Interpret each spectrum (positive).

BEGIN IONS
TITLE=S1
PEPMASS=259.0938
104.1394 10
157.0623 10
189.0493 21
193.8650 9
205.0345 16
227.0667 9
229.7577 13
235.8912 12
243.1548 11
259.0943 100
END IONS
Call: Tentative composition C15H15O4+. This scan alone may not settle the call. Elutes at 689 s.

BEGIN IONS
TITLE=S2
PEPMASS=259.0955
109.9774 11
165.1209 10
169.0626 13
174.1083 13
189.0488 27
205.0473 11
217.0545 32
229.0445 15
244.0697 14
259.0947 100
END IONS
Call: Ion formula C15H15O4+; adduct and structure open. This scan alone may not settle the call. Elutes at 730 s.

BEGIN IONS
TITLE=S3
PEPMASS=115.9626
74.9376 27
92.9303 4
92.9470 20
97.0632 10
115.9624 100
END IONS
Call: Likely inorganic or metal-containing ion. (p = 0.80). Elutes at 752 s.

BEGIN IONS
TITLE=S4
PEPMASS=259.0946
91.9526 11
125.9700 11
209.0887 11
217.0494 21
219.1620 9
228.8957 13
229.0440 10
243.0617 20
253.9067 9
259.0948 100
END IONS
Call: Ion formula C15H15O4+; adduct and structure open. This scan alone may not settle the call. Elutes at 723 s.

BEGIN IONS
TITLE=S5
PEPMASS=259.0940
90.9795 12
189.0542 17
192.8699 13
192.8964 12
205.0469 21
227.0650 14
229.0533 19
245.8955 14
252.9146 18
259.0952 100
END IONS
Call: Ion formula C15H15O4+; adduct and structure open. This scan alone may not settle the call. Elutes at 722 s.

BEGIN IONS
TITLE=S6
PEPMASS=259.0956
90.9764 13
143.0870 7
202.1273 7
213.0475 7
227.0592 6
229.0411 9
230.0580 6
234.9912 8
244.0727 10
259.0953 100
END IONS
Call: Ion formula C15H15O4+; adduct and structure open. This scan alone may not settle the call. Elutes at 727 s.

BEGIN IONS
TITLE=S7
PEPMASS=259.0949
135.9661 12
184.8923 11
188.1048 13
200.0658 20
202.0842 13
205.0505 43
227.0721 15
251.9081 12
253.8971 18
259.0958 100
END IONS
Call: Ion formula C15H15O4+; adduct and structure open. This scan alone may not settle the call. Elutes at 728 s.

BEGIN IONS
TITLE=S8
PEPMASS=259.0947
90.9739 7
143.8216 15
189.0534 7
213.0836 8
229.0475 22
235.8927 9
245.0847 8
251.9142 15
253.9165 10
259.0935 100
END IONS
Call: Ion formula C15H15O4+; adduct and structure open. This scan alone may not settle the call. Elutes at 714 s.

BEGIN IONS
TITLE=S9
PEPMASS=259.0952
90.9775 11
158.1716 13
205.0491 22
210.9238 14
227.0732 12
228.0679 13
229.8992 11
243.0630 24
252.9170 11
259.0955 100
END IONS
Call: Ion formula C15H15O4+; adduct and structure open. This scan alone may not settle the call. Elutes at 732 s.

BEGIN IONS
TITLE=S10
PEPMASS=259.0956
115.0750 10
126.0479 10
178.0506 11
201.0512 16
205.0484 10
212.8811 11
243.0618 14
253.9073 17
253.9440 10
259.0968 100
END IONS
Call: Ion formula C15H15O4+; adduct and structure open. This scan alone may not settle the call. Elutes at 708 s.

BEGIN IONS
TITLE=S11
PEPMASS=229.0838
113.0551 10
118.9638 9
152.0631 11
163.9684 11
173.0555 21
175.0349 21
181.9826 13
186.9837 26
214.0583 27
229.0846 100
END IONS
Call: Ion formula C14H13O3+; adduct and structure open. This scan alone may not settle the call. Much of the strong signal is not assigned to this ion. Elutes at 705 s.

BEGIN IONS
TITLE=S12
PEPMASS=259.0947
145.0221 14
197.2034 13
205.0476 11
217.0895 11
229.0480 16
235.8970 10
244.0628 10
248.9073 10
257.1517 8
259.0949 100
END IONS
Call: Ion formula C15H15O4+; adduct and structure open. This scan alone may not settle the call. Elutes at 712 s.

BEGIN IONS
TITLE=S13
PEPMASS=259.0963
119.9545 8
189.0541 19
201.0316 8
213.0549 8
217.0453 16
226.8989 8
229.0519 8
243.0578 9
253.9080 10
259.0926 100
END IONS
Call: Tentative composition C15H15O4+. Elutes at 707 s.

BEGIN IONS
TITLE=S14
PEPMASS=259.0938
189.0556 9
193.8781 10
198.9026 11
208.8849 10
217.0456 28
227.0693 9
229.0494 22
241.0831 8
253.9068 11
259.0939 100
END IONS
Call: Ion formula C15H15O4+; adduct and structure open. This scan alone may not settle the call. Elutes at 725 s.

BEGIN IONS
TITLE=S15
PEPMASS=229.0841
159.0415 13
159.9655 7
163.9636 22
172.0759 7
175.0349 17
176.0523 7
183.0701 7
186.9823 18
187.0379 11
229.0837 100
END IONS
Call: Ion formula C14H13O3+; adduct and structure open. This scan alone may not settle the call. Elutes at 708 s.

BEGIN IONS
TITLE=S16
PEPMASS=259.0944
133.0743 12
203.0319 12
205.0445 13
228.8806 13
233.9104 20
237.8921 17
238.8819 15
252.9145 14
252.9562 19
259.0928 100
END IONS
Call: Ion formula C15H15O4+; adduct and structure open. This scan alone may not settle the call. Much of the strong signal is not assigned to this ion. Elutes at 692 s.

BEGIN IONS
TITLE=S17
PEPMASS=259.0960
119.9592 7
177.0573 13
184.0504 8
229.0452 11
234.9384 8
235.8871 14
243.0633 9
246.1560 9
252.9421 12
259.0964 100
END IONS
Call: Ion formula C15H15O4+; adduct and structure open. This scan alone may not settle the call. Elutes at 694 s.

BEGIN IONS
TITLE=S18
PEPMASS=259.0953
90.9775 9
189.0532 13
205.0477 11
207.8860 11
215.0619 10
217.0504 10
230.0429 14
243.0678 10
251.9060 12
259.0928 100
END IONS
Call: Tentative composition C15H15O4+. This scan alone may not settle the call. Elutes at 710 s.

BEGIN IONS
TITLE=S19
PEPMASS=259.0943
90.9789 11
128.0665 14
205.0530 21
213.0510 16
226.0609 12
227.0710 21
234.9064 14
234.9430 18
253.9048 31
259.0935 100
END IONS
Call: Ion formula C15H15O4+; adduct and structure open. This scan alone may not settle the call. Elutes at 718 s.

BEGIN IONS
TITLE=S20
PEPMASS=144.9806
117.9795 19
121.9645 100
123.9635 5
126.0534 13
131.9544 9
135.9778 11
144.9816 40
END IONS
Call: Tentative composition C2H7ClO3P+. This scan alone may not settle the call. Much of the strong signal is not assigned to this ion. Elutes at 742 s.

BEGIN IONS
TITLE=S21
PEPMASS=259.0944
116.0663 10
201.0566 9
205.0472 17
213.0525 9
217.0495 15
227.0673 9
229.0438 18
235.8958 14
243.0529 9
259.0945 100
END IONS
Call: Ion formula C15H15O4+; adduct and structure open. This scan alone may not settle the call. Elutes at 724 s.

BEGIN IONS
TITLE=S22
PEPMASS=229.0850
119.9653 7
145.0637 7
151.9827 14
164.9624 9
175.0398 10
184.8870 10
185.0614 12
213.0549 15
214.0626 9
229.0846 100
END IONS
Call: Ion formula C14H13O3+; adduct and structure open. This scan alone may not settle the call. Elutes at 712 s.

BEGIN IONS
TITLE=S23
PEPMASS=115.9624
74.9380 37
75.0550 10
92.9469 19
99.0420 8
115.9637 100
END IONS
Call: Likely inorganic or metal-containing ion. (p = 0.80). Elutes at 721 s.

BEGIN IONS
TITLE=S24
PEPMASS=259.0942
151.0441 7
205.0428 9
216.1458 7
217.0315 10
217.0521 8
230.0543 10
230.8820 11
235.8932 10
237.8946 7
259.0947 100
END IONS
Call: Ion formula C15H15O4+; adduct and structure open. This scan alone may not settle the call. Elutes at 731 s.

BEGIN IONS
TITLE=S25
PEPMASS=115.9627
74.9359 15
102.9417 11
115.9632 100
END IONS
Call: Likely inorganic or metal-containing ion. This scan alone may not settle the call. (p = 0.74). Elutes at 754 s.

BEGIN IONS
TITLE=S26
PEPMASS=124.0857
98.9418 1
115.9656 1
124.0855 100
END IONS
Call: Ion formula C6H10N3+; adduct and structure open. This scan alone may not settle the call. Elutes at 728 s.

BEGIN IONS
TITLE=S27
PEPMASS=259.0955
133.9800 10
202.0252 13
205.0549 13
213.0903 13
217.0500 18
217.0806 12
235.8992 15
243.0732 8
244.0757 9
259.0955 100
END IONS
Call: Tentative composition C15H15O4+. Elutes at 695 s.

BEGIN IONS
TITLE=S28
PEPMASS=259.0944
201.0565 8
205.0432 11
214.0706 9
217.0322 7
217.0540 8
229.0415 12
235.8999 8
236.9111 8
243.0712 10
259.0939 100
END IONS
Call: Ion formula C15H15O4+; adduct and structure open. This scan alone may not settle the call. Elutes at 729 s.

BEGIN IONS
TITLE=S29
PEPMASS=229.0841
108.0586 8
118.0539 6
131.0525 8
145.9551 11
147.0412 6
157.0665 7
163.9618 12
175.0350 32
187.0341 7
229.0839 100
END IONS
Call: Ion formula C14H13O3+; adduct and structure open. This scan alone may not settle the call. Elutes at 727 s.

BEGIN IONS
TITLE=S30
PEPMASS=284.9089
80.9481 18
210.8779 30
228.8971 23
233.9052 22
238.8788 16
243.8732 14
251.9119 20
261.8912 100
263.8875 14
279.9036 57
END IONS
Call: Likely inorganic or metal-containing ion. This scan alone may not settle the call. (p = 0.72). Elutes at 757 s.

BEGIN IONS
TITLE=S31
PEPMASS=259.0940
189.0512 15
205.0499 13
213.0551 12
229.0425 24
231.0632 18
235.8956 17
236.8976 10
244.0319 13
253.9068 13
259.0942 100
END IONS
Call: Ion formula C15H15O4+; adduct and structure open. This scan alone may not settle the call. Elutes at 709 s.

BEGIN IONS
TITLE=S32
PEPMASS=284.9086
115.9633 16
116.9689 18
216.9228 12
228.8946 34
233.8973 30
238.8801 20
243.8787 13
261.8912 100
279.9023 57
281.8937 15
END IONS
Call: Likely inorganic or metal-containing ion. This scan alone may not settle the call. (p = 0.68). Elutes at 758 s.

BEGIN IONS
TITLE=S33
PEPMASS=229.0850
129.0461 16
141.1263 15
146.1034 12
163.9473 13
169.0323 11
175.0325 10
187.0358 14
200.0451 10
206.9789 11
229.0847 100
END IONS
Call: Ion formula C14H13O3+; adduct and structure open. This scan alone may not settle the call. Elutes at 720 s.

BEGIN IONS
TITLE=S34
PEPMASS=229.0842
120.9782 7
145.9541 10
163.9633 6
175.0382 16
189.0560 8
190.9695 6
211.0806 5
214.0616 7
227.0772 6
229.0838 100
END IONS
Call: Ion formula C14H13O3+; adduct and structure open. This scan alone may not settle the call. Elutes at 723 s.

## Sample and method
Organism or sample type: Citrus sinensis
MS platform: maXis 4G
Study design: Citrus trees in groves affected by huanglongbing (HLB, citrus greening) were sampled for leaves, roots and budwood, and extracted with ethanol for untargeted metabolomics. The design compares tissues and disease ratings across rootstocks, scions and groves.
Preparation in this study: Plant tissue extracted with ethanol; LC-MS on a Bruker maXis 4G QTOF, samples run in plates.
Sample metadata: strain: Valencia; material: Roots; hlb disease rating: 3; genotype: rootstock: Swingle
Dataset: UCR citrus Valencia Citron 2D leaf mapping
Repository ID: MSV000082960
